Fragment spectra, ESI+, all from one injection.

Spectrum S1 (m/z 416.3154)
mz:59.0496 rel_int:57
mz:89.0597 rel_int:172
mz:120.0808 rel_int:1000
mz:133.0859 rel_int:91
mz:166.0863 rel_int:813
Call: Probably FA 17:1 amide of phenylalanine, C26H41NO3, as [M+H]+. (p = 0.70). Retention time: 7.9 min.
Assigned peaks: 59.0496 = C3H7O+ | 120.0808 = C8H10N+ | 166.0863 = C9H12NO2+

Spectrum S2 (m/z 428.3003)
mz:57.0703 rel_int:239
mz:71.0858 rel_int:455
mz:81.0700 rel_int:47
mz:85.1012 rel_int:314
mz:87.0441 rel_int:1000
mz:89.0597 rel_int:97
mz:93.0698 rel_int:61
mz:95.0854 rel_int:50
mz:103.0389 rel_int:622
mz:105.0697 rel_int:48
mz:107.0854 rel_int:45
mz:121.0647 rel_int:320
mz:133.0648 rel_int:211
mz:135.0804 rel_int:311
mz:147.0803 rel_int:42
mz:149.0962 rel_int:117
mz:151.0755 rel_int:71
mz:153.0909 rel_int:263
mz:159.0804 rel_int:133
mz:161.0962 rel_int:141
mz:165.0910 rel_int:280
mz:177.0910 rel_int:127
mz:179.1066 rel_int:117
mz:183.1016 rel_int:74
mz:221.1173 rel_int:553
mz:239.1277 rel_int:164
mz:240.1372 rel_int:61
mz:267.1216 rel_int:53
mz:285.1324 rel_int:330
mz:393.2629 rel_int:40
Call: Tentatively 2-[2-[2-[2-(4-nonylphenoxy)ethoxy]ethoxy]ethoxy]acetic acid, CCCCCCCCCc1ccc(OCCOCCOCCOCC(=O)O)cc1 or a related isomer (C23H38O6, [M+NH4]+). (p = 0.51). Retention time: 6.8 min.
Assigned peaks: 57.0703 = C4H9+ | 71.0858 = C5H11+ | 81.0700 = C6H9+ | 85.1012 = C6H13+ | 87.0441 = C4H7O2+ | 93.0698 = C7H9+ | 95.0854 = C7H11+ | 103.0389 = C4H7O3+ | 105.0697 = C8H9+ | 107.0854 = C8H11+ | 121.0647 = C8H9O+ | 133.0648 = C9H9O+ | 135.0804 = C9H11O+ | 147.0803 = C10H11O+ | 149.0962 = C10H13O+ | 151.0755 = C9H11O2+ | 153.0909 = C9H13O2+ | 159.0804 = C11H11O+ | 161.0962 = C11H13O+ | 165.0910 = C10H13O2+ | 177.0910 = C11H13O2+ | 179.1066 = C11H15O2+ | 183.1016 = C10H15O3+ | 221.1173 = C13H17O3+ | 239.1277 = C13H19O4+ | 285.1324 = C14H21O6+ | 393.2629 = C23H37O5+ (H2O + NH3 lost)
Chance of each structure for C23H38O6 [M+NH4]+: 0.11 2-[2-[2-[2-(4-nonylphenoxy)ethoxy]ethoxy]ethoxy]acetic acid, CCCCCCCCCc1ccc(OCCOCCOCCOCC(=O)O)cc1 | 0.08 CCC(C)CCC(CC)c1ccc(OCCOCCOCCOCC(=O)O)cc1 | 0.81 none of these

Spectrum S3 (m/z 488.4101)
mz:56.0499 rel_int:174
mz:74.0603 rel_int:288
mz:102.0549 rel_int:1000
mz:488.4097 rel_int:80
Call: Candidate ion formulas, none certain: C31H54NO3+ 0.84. If right, neutral C31H53NO3, [M+H]+. Assuming C31H54NO3+: fragment formulas: 102.0549 C4H8NO2+, 74.0603 C3H8NO+, 56.0499 C3H6N+. Retention time: 8.1 min.

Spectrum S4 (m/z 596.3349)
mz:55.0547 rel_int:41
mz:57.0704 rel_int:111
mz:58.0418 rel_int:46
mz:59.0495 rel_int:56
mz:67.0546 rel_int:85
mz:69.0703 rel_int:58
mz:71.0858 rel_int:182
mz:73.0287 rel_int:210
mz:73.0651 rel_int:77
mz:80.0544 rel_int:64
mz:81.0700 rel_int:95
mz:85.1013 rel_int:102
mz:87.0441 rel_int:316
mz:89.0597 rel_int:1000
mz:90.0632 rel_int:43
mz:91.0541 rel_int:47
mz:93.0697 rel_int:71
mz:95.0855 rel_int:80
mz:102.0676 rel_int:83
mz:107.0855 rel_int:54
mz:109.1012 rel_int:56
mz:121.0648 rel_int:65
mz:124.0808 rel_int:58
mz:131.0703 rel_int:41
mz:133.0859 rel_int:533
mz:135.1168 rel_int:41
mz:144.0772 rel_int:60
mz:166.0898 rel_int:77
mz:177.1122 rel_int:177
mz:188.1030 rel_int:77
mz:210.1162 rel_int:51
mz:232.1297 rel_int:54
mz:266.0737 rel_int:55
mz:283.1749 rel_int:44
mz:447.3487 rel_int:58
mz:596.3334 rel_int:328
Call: Candidate ion formulas, none certain: C30H50N3O7S+ 0.09. Small ions: 121.0648 C8H9O+, 109.1012 C8H13+, 107.0855 C8H11+, 95.0855 C7H11+, 93.0697 C7H9+, 89.0597 C4H9O2+, 87.0441 C4H7O2+, 85.1013 C6H13+, 81.0700 C6H9+, 73.0651 C4H9O+, 73.0287 C3H5O2+, 71.0858 C5H11+, 69.0703 C5H9+, 67.0546 C5H7+, 59.0495 C3H7O+, 57.0704 C4H9+. Often a marker: 89.0597 (polyethylene glycol unit); isomers are possible. Retention time: 7.2 min.

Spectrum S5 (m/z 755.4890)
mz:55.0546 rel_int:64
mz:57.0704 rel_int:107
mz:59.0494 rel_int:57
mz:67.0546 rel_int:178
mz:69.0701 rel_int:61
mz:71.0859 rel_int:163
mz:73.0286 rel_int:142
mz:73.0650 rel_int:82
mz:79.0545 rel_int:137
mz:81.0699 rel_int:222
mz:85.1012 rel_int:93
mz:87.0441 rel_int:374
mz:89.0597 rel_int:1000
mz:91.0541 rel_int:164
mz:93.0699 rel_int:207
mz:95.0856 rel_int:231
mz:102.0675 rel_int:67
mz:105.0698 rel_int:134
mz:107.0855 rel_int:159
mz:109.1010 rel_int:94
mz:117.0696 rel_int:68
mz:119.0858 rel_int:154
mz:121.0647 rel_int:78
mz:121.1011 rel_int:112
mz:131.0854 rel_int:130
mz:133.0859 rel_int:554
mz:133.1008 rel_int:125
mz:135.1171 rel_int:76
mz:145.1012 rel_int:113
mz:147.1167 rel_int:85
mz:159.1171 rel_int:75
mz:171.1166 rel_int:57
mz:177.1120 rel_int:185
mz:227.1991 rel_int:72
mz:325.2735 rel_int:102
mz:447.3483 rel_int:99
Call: Small ions: 171.1166 C13H15+, 159.1171 C12H15+, 147.1167 C11H15+, 145.1012 C11H13+, 135.1171 C10H15+, 131.0854 C10H11+, 121.1011 C9H13+, 121.0647 C8H9O+, 119.0858 C9H11+, 117.0696 C9H9+, 109.1010 C8H13+, 107.0855 C8H11+, 105.0698 C8H9+, 95.0856 C7H11+, 93.0699 C7H9+, 91.0541 C7H7+, 89.0597 C4H9O2+, 87.0441 C4H7O2+, 85.1012 C6H13+, 81.0699 C6H9+, 79.0545 C6H7+, 73.0650 C4H9O+, 73.0286 C3H5O2+, 71.0859 C5H11+, 69.0701 C5H9+, 67.0546 C5H7+, 59.0494 C3H7O+, 57.0704 C4H9+, 55.0546 C4H7+. Often a marker: 91.0541 (benzyl or tropylium), 89.0597 (polyethylene glycol unit); isomers are possible. Retention time: 7.1 min.

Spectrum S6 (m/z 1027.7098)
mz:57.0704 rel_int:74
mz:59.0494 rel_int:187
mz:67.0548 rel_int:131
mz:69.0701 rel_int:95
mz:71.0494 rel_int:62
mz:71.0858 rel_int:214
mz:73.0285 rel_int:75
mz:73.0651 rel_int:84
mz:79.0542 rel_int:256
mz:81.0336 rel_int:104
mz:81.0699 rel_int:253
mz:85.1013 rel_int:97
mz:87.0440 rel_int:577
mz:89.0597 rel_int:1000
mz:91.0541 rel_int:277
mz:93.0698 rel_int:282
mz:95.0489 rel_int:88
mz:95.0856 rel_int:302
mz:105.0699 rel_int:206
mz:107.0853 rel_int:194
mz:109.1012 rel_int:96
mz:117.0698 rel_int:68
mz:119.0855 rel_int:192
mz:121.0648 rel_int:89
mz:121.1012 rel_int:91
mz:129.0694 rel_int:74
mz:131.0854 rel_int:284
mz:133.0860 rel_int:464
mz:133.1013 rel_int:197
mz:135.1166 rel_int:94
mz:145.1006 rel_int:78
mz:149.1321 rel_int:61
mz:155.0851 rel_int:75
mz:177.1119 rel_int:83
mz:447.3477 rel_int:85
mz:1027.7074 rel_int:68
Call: Tentatively CC(O)COC(C)COC(C)COC(C)COC(C)COC(C)COC(C)COC(C)COC(C)COC(C)COC(C)COC(C)COC(C)COC(C)COC(C)COC(C)COC(C)CO (C51H104O18, [M+Na]+). Another ion of the same compound would help confirm this. (p = 0.56). Retention time: 7.0 min.
Assigned peaks: 57.0704 = C4H9+ | 59.0494 = C3H7O+ | 67.0548 = C5H7+ | 69.0701 = C5H9+ | 71.0494 = C4H7O+ | 71.0858 = C5H11+ | 73.0285 = C3H5O2+ | 73.0651 = C4H9O+ | 79.0542 = C6H7+ | 81.0336 = C5H5O+ | 81.0699 = C6H9+ | 85.1013 = C6H13+ | 87.0440 = C4H7O2+ | 89.0597 = C4H9O2+ | 91.0541 = C7H7+ | 93.0698 = C7H9+ | 95.0489 = C6H7O+ | 95.0856 = C7H11+ | 105.0699 = C8H9+ | 107.0853 = C8H11+ | 109.1012 = C8H13+ | 117.0698 = C9H9+ | 119.0855 = C9H11+ | 121.0648 = C8H9O+ | 121.1012 = C9H13+ | 129.0694 = C10H9+ | 131.0854 = C10H11+ | 135.1166 = C10H15+ | 145.1006 = C11H13+ | 149.1321 = C11H17+ | 155.0851 = C12H11+ | 177.1119 = C8H17O4+ | 447.3477 = C28H47O4+ | 1027.7074 = C51H104NaO18+ (precursor)

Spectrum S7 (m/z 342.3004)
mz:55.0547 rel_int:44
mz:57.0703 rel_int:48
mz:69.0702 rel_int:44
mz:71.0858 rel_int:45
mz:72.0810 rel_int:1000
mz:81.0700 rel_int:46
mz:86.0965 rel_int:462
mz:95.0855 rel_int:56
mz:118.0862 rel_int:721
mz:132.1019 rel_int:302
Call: Tentatively 2-(pentadecanoylamino)pentanoic acid, CCCCCCCCCCCCCCC(=O)NC(CCC)C(=O)O or a related isomer (C20H39NO3, [M+H]+). Class: Carboxylic acids and derivatives. (p = 0.52). Retention time: 7.4 min.
Assigned peaks: 55.0547 = C4H7+ | 57.0703 = C4H9+ | 69.0702 = C5H9+ | 71.0858 = C5H11+ | 72.0810 = C4H10N+ | 81.0700 = C6H9+ | 86.0965 = C5H12N+ | 95.0855 = C7H11+ | 118.0862 = C5H12NO2+ | 132.1019 = C6H14NO2+
Chance of each structure for C20H39NO3 [M+H]+: 0.35 2-(pentadecanoylamino)pentanoic acid, CCCCCCCCCCCCCCC(=O)NC(CCC)C(=O)O | 0.65 none of these

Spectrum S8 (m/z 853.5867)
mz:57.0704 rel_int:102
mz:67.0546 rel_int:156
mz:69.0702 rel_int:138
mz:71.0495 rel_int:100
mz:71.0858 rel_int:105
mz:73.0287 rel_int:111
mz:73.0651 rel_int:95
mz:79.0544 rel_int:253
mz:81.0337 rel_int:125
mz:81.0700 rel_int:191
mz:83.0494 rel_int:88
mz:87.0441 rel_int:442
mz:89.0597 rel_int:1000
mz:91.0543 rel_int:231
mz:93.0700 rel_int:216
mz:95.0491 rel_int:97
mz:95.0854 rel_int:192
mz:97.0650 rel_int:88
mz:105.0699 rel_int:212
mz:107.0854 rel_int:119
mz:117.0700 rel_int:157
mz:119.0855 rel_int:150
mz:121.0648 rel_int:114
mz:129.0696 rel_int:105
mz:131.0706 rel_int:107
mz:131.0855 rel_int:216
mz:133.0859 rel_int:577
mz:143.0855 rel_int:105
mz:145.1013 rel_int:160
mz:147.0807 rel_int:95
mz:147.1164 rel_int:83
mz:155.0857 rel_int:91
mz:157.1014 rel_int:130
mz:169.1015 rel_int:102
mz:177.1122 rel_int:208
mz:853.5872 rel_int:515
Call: [M+Na]+ of C42H86O15, probably CC(O)COC(C)COC(C)COC(C)COC(C)COC(C)COC(C)COC(C)COC(C)COC(C)COC(C)COC(C)COC(C)COC(C)CO. Class: Organooxygen compounds. Another ion of the same compound would help confirm this. (p = 0.73). Retention time: 6.3 min.
Assigned peaks: 57.0704 = C4H9+ | 67.0546 = C5H7+ | 69.0702 = C5H9+ | 71.0495 = C4H7O+ | 71.0858 = C5H11+ | 73.0287 = C3H5O2+ | 73.0651 = C4H9O+ | 79.0544 = C6H7+ | 81.0337 = C5H5O+ | 81.0700 = C6H9+ | 83.0494 = C5H7O+ | 87.0441 = C4H7O2+ | 89.0597 = C4H9O2+ (piece *COC(C)CO) | 91.0543 = C7H7+ | 93.0700 = C7H9+ | 95.0491 = C6H7O+ | 95.0854 = C7H11+ | 97.0650 = C6H9O+ | 105.0699 = C8H9+ | 107.0854 = C8H11+ | 117.0700 = C9H9+ | 119.0855 = C9H11+ | 121.0648 = C8H9O+ | 129.0696 = C10H9+ | 131.0706 = C6H11O3+ | 131.0855 = C10H11+ | 143.0855 = C11H11+ | 145.1013 = C11H13+ | 147.0807 = C10H11O+ | 147.1164 = C11H15+ | 155.0857 = C12H11+ | 157.1014 = C12H13+ | 169.1015 = C13H13+ | 177.1122 = C8H17O4+ | 853.5872 = C42H86NaO15+ (precursor)

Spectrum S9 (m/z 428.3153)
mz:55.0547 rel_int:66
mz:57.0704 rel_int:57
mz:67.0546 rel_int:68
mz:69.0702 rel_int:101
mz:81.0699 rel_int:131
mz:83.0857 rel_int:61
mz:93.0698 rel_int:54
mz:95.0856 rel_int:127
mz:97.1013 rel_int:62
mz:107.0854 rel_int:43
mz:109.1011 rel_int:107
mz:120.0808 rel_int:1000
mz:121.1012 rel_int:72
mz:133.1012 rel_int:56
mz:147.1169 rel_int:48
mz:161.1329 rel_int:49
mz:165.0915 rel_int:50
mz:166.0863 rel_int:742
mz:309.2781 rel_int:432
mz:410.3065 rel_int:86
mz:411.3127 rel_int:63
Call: Ion C27H42NO3+, likely [M+H]+ of C27H41NO3; structure open. Class: Carboxylic acids and derivatives. (p = 0.91). Retention time: 7.7 min.
Assigned peaks: 55.0547 = C4H7+ | 57.0704 = C4H9+ | 67.0546 = C5H7+ | 69.0702 = C5H9+ | 81.0699 = C6H9+ | 83.0857 = C6H11+ | 93.0698 = C7H9+ | 95.0856 = C7H11+ | 97.1013 = C7H13+ | 107.0854 = C8H11+ | 109.1011 = C8H13+ | 120.0808 = C8H10N+ | 121.1012 = C9H13+ | 147.1169 = C11H15+ | 161.1329 = C12H17+ | 165.0915 = C10H13O2+ | 166.0863 = C9H12NO2+ | 309.2781 = C20H37O2+ | 410.3065 = C27H40NO2+ (H2O lost)

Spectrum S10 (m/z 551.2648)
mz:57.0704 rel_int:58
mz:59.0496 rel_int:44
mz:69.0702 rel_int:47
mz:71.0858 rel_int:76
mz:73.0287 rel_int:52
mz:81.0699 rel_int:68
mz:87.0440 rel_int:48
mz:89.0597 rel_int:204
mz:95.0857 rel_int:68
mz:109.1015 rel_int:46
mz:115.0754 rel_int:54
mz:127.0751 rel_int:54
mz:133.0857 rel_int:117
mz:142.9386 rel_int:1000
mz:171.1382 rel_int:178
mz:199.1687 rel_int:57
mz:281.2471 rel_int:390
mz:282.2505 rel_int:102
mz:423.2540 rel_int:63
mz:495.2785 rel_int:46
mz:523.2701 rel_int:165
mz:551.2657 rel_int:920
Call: Mass differences fit CO to 523.2701. Small ions: 171.1382 C10H19O2+, 115.0754 C6H11O2+, 95.0857 C7H11+, 89.0597 C4H9O2+, 81.0699 C6H9+, 73.0287 C3H5O2+, 71.0858 C5H11+, 57.0704 C4H9+. Often a marker: 89.0597 (polyethylene glycol unit); isomers are possible. Retention time: 7.7 min.

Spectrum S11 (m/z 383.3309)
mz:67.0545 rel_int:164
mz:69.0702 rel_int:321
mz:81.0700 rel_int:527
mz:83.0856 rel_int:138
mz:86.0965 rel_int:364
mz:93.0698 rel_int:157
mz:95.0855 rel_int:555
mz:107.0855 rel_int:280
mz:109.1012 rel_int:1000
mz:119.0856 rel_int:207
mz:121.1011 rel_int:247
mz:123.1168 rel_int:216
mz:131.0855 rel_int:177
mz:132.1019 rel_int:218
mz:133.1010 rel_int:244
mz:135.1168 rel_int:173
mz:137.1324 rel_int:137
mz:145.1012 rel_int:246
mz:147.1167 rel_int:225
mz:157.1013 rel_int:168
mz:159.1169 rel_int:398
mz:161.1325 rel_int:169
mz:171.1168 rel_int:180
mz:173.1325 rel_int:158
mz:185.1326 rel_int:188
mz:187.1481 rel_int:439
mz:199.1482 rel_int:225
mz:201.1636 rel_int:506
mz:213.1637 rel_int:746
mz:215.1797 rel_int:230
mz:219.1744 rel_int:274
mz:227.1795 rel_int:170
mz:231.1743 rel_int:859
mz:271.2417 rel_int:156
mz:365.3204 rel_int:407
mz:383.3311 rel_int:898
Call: Mass differences fit H2O to 365.3204. Small ions: 173.1325 C13H17+, 171.1168 C13H15+, 161.1325 C12H17+, 159.1169 C12H15+, 157.1013 C12H13+, 147.1167 C11H15+, 145.1012 C11H13+, 137.1324 C10H17+, 135.1168 C10H15+, 132.1019 C6H14NO2+, 131.0855 C10H11+, 123.1168 C9H15+, 121.1011 C9H13+, 119.0856 C9H11+, 109.1012 C8H13+, 107.0855 C8H11+, 95.0855 C7H11+, 93.0698 C7H9+, 86.0965 C5H12N+, 83.0856 C6H11+, 81.0700 C6H9+, 69.0702 C5H9+, 67.0545 C5H7+. Often a marker: 86.0965 (leucine or isoleucine immonium); isomers are possible. Retention time: 7.8 min.

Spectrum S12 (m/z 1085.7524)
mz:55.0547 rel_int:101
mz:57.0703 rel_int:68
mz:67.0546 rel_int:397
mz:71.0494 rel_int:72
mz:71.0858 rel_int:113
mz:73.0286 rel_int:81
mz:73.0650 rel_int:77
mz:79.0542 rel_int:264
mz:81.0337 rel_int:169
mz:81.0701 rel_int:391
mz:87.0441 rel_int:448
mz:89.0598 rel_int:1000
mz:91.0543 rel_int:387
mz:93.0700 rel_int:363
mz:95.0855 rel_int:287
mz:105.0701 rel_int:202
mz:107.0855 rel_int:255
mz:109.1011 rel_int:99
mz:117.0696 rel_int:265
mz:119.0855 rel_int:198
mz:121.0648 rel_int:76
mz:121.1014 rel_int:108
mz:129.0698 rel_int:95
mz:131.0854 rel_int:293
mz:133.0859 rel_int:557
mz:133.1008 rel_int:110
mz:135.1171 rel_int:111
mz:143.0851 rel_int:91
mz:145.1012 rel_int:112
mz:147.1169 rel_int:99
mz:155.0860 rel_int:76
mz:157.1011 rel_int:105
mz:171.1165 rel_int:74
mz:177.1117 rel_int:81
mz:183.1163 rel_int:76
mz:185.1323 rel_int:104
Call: Ion C54H110NaO19+, likely [M+Na]+ of C54H110O19; structure open. Class: Organooxygen compounds. Another ion of the same compound would help confirm this. (p = 0.74). Retention time: 7.3 min.
Assigned peaks: 55.0547 = C4H7+ | 57.0703 = C4H9+ | 67.0546 = C5H7+ | 71.0494 = C4H7O+ | 71.0858 = C5H11+ | 73.0286 = C3H5O2+ | 73.0650 = C4H9O+ | 79.0542 = C6H7+ | 81.0337 = C5H5O+ | 81.0701 = C6H9+ | 87.0441 = C4H7O2+ | 89.0598 = C4H9O2+ | 91.0543 = C7H7+ | 93.0700 = C7H9+ | 95.0855 = C7H11+ | 105.0701 = C8H9+ | 107.0855 = C8H11+ | 109.1011 = C8H13+ | 117.0696 = C9H9+ | 119.0855 = C9H11+ | 121.0648 = C8H9O+ | 121.1014 = C9H13+ | 129.0698 = C10H9+ | 131.0854 = C10H11+ | 135.1171 = C10H15+ | 143.0851 = C11H11+ | 145.1012 = C11H13+ | 147.1169 = C11H15+ | 155.0860 = C12H11+ | 157.1011 = C12H13+ | 171.1165 = C13H15+ | 177.1117 = C8H17O4+ | 183.1163 = C14H15+ | 185.1323 = C14H17+

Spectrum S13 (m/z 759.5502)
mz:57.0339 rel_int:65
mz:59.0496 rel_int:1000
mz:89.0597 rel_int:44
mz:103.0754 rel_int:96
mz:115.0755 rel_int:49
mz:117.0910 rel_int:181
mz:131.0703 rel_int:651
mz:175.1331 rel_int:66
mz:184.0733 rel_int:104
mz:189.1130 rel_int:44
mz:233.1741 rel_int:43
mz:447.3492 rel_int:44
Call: Candidate ion formulas, none certain: C44H75N2O8+ 0.31. Small ions: 131.0703 C6H11O3+, 117.0910 C6H13O2+, 103.0754 C5H11O2+, 59.0496 C3H7O+, 57.0339 C3H5O+. Retention time: 8.5 min.

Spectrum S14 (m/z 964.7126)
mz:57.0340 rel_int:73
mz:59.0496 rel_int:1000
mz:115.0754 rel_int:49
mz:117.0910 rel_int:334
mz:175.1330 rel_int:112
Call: [M+NH4]+ of C48H98O17, probably CC(O)COC(C)COC(C)COC(C)COC(C)COC(C)COC(C)COC(C)COC(C)COC(C)COC(C)COC(C)COC(C)COC(C)COC(C)COC(C)CO. Class: Organooxygen compounds. (p = 0.74). Retention time: 6.8 min.
Assigned peaks: 57.0340 = C3H5O+ | 59.0496 = C3H7O+ | 115.0754 = C6H11O2+ | 117.0910 = C6H13O2+ | 175.1330 = C9H19O3+
Chance of each structure for C48H98O17 [M+NH4]+: 0.74 CC(O)COC(C)COC(C)COC(C)COC(C)COC(C)COC(C)COC(C)COC(C)COC(C)COC(C)COC(C)COC(C)COC(C)COC(C)COC(C)CO | 0.26 none of these

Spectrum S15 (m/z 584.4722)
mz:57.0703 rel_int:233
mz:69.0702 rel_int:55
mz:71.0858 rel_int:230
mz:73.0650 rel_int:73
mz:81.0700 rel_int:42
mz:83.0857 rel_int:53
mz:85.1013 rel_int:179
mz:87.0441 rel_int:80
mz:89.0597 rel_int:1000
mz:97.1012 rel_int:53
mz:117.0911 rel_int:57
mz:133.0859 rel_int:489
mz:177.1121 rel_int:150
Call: Tentatively CCCCCCCCCCCCCCOCCOCCOCCOCCOCCOCCOCCOCCO or a related isomer (C30H62O9, [M+NH4]+). Class: Organooxygen compounds. (p = 0.59). Retention time: 7.6 min.
Assigned peaks: 57.0703 = C4H9+ | 69.0702 = C5H9+ | 71.0858 = C5H11+ | 73.0650 = C4H9O+ | 81.0700 = C6H9+ | 83.0857 = C6H11+ | 85.1013 = C6H13+ | 87.0441 = C4H7O2+ | 89.0597 = C4H9O2+ | 97.1012 = C7H13+ | 117.0911 = C6H13O2+ | 177.1121 = C8H17O4+
Chance of each structure for C30H62O9 [M+NH4]+: 0.59 CCCCCCCCCCCCCCOCCOCCOCCOCCOCCOCCOCCOCCO | 0.41 none of these

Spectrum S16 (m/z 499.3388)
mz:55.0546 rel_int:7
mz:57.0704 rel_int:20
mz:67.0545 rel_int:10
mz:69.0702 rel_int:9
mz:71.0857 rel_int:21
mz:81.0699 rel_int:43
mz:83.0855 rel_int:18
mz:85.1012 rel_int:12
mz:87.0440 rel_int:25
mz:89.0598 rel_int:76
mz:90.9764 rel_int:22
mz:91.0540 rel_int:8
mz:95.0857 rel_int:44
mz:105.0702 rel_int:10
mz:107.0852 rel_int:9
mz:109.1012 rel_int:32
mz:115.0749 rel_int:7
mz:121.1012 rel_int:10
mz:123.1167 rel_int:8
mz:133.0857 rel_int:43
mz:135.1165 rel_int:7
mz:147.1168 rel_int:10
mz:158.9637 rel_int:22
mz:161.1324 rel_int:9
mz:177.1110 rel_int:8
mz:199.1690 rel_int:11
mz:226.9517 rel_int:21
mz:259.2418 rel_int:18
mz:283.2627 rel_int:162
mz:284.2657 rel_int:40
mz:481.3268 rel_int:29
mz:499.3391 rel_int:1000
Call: Candidate ion formulas, none certain: C24H52O8P+ 0.60; C26H47N2O7+ 0.20. If right, neutral C24H51O8P, [M+H]+. Assuming C24H52O8P+: fragments: 481.3268 C24H50O7P+, 283.2627 C18H35O2+, 259.2418 C19H31+, 199.1690 C12H23O2+, 161.1324 C12H17+, 147.1168 C11H15+, 135.1165 C10H15+, 123.1167 C9H15+, 121.1012 C9H13+, 115.0749 C6H11O2+, 109.1012 C8H13+, 107.0852 C8H11+, 105.0702 C8H9+, 95.0857 C7H11+, 91.0540 C7H7+, 89.0598 C4H9O2+, 87.0440 C4H7O2+, 85.1012 C6H13+, 83.0855 C6H11+, 81.0699 C6H9+, 71.0857 C5H11+, 69.0702 C5H9+, 67.0545 C5H7+, 57.0704 C4H9+, 55.0546 C4H7+. Retention time: 7.7 min.

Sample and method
Organism: Homo sapiens
Mass spectrometer: Q Exactive
Study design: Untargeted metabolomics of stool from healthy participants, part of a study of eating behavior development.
Material: stool
Method: C18 RP-UHPLC, Q Exactive, positive mode
Extract: ethanol-water (9:1)
Clinical group: healthy
Data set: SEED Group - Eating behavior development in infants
Keywords: Metabolomics
